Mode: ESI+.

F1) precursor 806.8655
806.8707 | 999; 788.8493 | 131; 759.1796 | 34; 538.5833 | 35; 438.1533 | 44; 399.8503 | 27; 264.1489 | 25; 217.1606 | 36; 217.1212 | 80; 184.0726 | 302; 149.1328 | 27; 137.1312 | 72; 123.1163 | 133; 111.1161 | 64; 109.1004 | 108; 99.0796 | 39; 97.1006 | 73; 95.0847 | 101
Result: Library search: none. Formula: undetermined. Small ions: 137.1312 C10H17+, 123.1163 C9H15+, 111.1161 C8H15+, 109.1004 C8H13+, 97.1006 C7H13+, 95.0847 C7H11+. Retention time: 72.5 min.

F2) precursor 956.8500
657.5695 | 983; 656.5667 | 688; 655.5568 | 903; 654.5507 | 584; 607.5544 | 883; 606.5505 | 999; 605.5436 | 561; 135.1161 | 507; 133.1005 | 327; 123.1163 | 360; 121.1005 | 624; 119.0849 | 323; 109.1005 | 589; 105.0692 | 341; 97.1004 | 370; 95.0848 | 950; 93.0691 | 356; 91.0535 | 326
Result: Tentative composition C61H112NO6+. The selected precursor is its M+2 isotope peak. Retention time: 72.6 min.

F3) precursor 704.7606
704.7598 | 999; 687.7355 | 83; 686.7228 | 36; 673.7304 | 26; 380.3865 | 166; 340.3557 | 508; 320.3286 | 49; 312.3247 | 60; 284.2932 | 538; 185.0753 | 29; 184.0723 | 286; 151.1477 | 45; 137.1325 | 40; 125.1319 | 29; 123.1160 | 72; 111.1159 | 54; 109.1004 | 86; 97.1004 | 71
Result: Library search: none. Formula: undetermined. Small ions: 151.1477 C11H19+, 137.1325 C10H17+, 125.1319 C9H17+, 123.1160 C9H15+, 111.1159 C8H15+, 109.1004 C8H13+, 97.1004 C7H13+. Retention time: 72.6 min.

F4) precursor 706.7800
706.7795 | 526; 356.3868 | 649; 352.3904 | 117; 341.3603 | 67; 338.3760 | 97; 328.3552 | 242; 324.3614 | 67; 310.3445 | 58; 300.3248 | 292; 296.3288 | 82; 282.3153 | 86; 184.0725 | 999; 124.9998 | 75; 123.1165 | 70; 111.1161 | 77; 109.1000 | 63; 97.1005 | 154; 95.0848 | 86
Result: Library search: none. Formula: undetermined. Small ions: 123.1165 C9H15+, 111.1161 C8H15+, 109.1000 C8H13+, 97.1005 C7H13+, 95.0848 C7H11+. Retention time: 72.7 min.

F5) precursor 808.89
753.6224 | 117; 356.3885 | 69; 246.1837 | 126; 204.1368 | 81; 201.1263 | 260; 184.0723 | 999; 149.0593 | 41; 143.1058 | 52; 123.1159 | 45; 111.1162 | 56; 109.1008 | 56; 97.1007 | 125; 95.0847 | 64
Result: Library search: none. Formula: undetermined. Small ions: 111.1162 C8H15+, 109.1008 C8H13+, 97.1007 C7H13+, 95.0847 C7H11+. Retention time: 72.7 min.

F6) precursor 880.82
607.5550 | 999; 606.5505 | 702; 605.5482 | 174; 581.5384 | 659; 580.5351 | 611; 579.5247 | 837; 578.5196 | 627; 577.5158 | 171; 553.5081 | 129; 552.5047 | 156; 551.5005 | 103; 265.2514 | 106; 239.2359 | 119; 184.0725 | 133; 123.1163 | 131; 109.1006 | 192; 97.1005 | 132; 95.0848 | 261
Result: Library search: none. Formula: undetermined. Small ions: 123.1163 C9H15+, 109.1006 C8H13+, 97.1005 C7H13+, 95.0848 C7H11+. Retention time: 72.8 min.

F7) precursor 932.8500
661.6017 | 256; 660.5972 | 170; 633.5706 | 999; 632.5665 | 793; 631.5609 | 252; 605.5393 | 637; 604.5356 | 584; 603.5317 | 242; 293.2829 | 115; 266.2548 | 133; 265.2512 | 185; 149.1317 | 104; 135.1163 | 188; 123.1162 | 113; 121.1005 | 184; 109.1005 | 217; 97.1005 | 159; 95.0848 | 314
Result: Tentative composition C59H112NO6+. The selected precursor is its M+2 isotope peak. Retention time: 72.8 min.

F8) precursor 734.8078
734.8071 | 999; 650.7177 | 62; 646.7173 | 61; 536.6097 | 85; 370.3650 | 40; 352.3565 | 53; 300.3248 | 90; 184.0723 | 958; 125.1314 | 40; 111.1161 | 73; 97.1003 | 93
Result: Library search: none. Formula: undetermined. Small ions: 111.1161 C8H15+, 97.1003 C7H13+. Retention time: 72.8 min.

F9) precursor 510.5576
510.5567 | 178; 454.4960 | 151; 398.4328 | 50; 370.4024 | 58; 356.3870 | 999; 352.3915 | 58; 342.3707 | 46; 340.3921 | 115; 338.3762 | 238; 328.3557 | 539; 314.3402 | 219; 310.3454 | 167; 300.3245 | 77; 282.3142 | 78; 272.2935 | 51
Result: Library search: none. Formula: undetermined. Retention time: 72.9 min.

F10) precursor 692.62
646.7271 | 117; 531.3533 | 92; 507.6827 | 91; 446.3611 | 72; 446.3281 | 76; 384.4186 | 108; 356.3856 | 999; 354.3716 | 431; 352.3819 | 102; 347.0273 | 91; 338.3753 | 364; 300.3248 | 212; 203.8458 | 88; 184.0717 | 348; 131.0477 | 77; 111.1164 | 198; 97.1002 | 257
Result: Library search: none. Formula: undetermined. Small ions: 111.1164 C8H15+, 97.1002 C7H13+. Retention time: 73.0 min.

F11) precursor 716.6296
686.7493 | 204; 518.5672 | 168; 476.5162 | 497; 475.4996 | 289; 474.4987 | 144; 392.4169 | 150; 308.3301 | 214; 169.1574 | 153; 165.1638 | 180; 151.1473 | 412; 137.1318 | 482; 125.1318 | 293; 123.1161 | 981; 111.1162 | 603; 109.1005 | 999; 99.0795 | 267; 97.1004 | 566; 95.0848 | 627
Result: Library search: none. Formula: undetermined. Small ions: 151.1473 C11H19+, 137.1318 C10H17+, 125.1318 C9H17+, 123.1161 C9H15+, 111.1162 C8H15+, 109.1005 C8H13+, 97.1004 C7H13+, 95.0848 C7H11+. Retention time: 73.0 min.

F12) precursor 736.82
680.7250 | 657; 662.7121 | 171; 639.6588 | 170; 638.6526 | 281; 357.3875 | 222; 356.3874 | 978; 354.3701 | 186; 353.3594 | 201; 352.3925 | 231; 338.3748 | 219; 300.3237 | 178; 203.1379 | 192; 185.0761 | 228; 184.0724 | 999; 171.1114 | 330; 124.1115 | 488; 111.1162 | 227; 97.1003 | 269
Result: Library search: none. Formula: undetermined. Small ions: 124.1115 C8H14N+, 111.1162 C8H15+, 97.1003 C7H13+. Retention time: 73.0 min.

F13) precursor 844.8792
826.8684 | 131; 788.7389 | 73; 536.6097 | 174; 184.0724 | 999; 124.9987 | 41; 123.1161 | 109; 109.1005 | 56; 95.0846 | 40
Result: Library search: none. Formula: undetermined. Small ions: 123.1161 C9H15+, 109.1005 C8H13+. Retention time: 73.0 min.

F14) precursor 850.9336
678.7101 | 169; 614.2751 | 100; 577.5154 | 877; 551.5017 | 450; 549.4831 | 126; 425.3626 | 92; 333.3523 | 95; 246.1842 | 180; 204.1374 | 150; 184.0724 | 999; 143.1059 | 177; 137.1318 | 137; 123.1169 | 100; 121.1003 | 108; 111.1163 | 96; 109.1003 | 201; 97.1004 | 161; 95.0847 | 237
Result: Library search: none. Formula: undetermined. Small ions: 143.1059 C8H15O2+, 137.1318 C10H17+, 123.1169 C9H15+, 121.1003 C9H13+, 111.1163 C8H15+, 109.1003 C8H13+, 97.1004 C7H13+, 95.0847 C7H11+. Retention time: 73.1 min.

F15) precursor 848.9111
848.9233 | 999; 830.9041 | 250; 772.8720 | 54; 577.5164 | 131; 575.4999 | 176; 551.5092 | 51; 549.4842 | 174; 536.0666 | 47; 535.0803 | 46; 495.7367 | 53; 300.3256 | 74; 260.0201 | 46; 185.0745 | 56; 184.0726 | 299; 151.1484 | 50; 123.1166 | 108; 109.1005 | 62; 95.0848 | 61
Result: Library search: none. Formula: undetermined. Small ions: 123.1166 C9H15+, 109.1005 C8H13+, 95.0848 C7H11+. Retention time: 73.2 min.

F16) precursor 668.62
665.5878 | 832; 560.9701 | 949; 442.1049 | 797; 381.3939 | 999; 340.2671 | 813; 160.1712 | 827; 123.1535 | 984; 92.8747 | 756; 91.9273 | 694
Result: Tentative composition C45H80NO2+. The selected precursor is its M+2 isotope peak. Retention time: 73.4 min.

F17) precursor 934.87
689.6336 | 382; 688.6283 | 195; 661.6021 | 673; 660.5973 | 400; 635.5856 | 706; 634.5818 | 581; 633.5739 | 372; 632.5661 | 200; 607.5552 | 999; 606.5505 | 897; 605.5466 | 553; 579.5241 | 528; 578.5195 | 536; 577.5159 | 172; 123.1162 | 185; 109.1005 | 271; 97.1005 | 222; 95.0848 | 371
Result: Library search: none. Formula: undetermined. Small ions: 123.1162 C9H15+, 109.1005 C8H13+, 97.1005 C7H13+, 95.0848 C7H11+. Retention time: 73.4 min.

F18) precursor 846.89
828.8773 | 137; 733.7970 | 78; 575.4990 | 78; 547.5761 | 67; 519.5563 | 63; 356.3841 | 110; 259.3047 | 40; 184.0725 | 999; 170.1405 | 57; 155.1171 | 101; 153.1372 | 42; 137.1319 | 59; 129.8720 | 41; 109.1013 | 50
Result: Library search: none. Formula: undetermined. Small ions: 155.1171 C8H15N2O+, 137.1319 C10H17+, 109.1013 C8H13+. Retention time: 73.5 min.

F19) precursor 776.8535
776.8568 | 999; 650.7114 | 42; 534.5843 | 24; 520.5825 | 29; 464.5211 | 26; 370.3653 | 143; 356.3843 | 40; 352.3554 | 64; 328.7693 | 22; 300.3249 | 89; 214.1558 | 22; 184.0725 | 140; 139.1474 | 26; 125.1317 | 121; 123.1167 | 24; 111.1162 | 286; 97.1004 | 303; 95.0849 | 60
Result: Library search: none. Formula: undetermined. Small ions: 139.1474 C10H19+, 125.1317 C9H17+, 123.1167 C9H15+, 111.1162 C8H15+, 97.1004 C7H13+, 95.0849 C7H11+. Retention time: 73.5 min.

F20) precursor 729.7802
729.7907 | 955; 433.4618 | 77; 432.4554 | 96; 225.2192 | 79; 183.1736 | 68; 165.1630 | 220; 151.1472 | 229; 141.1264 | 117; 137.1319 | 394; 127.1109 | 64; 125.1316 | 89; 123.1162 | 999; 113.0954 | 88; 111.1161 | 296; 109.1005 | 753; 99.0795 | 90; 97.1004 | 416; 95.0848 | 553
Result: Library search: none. Formula: undetermined. Small ions: 165.1630 C12H21+, 151.1472 C11H19+, 137.1319 C10H17+, 125.1316 C9H17+, 123.1162 C9H15+, 111.1161 C8H15+, 109.1005 C8H13+, 97.1004 C7H13+, 95.0848 C7H11+. Retention time: 73.5 min.

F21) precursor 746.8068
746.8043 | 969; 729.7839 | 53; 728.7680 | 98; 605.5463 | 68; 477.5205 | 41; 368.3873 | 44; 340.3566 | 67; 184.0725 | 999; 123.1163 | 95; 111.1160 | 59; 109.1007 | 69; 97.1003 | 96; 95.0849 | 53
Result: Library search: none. Formula: undetermined. Small ions: 123.1163 C9H15+, 111.1160 C8H15+, 109.1007 C8H13+, 97.1003 C7H13+, 95.0849 C7H11+. Retention time: 73.6 min.

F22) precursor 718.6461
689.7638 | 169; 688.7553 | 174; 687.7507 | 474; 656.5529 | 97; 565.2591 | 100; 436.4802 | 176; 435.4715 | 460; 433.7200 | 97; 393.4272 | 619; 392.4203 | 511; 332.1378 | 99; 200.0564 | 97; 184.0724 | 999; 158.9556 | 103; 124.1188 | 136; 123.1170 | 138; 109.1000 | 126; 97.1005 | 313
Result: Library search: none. Formula: undetermined. Small ions: 123.1170 C9H15+, 109.1000 C8H13+, 97.1005 C7H13+. Retention time: 73.6 min.

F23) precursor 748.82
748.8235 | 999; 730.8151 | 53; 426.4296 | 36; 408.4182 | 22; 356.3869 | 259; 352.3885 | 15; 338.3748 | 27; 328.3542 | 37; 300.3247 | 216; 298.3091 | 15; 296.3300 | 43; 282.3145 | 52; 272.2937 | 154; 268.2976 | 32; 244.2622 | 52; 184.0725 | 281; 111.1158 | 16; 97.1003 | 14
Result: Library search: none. Formula: undetermined. Small ions: 111.1158 C8H15+, 97.1003 C7H13+. Retention time: 73.7 min.

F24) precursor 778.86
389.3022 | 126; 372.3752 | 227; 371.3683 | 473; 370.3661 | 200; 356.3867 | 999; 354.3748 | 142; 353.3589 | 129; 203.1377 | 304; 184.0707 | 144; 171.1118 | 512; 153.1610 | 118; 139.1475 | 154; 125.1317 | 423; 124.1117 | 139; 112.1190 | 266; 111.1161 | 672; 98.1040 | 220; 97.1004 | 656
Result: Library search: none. Formula: undetermined. Small ions: 139.1475 C10H19+, 125.1317 C9H17+, 124.1117 C8H14N+, 111.1161 C8H15+, 97.1004 C7H13+. Retention time: 73.7 min.

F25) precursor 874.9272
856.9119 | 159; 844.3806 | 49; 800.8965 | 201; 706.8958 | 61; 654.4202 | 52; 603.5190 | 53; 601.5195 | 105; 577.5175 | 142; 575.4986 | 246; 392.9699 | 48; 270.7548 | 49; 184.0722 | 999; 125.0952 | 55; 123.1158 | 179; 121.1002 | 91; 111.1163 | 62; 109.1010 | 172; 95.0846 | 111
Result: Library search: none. Formula: undetermined. Small ions: 123.1158 C9H15+, 121.1002 C9H13+, 111.1163 C8H15+, 109.1010 C8H13+, 95.0846 C7H11+. Retention time: 73.7 min.

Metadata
Organism: Homo sapiens
MS platform: LTQ Orbitrap Velos
Method: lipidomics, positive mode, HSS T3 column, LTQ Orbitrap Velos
Time: 12 h
Extract: MPLEx chloroform phase (lipids)
Material: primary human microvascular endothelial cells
Treatment: mock infection
Title: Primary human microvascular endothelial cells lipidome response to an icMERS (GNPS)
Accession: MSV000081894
